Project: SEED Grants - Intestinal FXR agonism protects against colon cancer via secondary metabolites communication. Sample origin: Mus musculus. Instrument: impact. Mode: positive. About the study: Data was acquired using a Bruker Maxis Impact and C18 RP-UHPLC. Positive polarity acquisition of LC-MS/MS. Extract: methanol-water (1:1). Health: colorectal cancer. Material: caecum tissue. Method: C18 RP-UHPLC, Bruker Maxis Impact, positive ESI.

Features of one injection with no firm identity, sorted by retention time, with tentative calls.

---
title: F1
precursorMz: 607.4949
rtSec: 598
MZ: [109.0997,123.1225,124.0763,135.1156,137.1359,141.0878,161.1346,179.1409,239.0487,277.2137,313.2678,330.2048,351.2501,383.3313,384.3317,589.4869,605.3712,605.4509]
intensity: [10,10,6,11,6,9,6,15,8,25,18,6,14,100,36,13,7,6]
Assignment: Tentative composition C37H67O6+. Much of the strong signal is not assigned to this ion.

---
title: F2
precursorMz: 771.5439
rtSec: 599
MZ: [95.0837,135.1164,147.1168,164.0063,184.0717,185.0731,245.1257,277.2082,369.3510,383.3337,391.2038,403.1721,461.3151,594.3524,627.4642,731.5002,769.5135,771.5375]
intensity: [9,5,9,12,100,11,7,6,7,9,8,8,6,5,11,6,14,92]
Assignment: Fragments with one fitting formula: 147.1168 C11H15+, 135.1164 C10H15+. No confident formula. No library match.

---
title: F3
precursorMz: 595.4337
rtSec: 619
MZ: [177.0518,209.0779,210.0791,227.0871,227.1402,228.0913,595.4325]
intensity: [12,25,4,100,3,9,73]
assignment: ["C8H10NaO3+","C9H14NaO4+",null,"C9H16NaO5+",null,null,"C36H60NaO5+ (precursor)"]
Assignment: Tentative composition C36H60NaO5+. Likely class: Steroids and steroid derivatives. Confidence 0.59.

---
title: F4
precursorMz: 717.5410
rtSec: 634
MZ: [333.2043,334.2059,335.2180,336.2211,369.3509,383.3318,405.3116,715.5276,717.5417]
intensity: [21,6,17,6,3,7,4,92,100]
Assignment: Candidate ion formulas, none certain: C39H77N2O7S+, score 0.09. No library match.

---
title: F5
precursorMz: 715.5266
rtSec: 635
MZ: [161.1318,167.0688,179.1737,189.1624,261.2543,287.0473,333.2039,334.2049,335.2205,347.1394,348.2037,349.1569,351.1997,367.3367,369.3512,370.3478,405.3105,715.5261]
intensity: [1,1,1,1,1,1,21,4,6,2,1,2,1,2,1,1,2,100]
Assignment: Fragments with one fitting formula: 161.1318 C12H17+. Candidate ion formulas, none certain: C39H75N2O7S+, score 0.09. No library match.

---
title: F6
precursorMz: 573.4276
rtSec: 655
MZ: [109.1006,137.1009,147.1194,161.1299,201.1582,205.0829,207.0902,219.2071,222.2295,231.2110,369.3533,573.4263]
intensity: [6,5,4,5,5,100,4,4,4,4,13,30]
assignment: ["C8H13+",null,null,null,null,"C10H14NaO3+",null,null,null,null,null,"C37H58NaO3+ (precursor)"]
Assignment: Tentative composition C37H58NaO3+. Likely class: Steroids and steroid derivatives. Confidence 0.67.
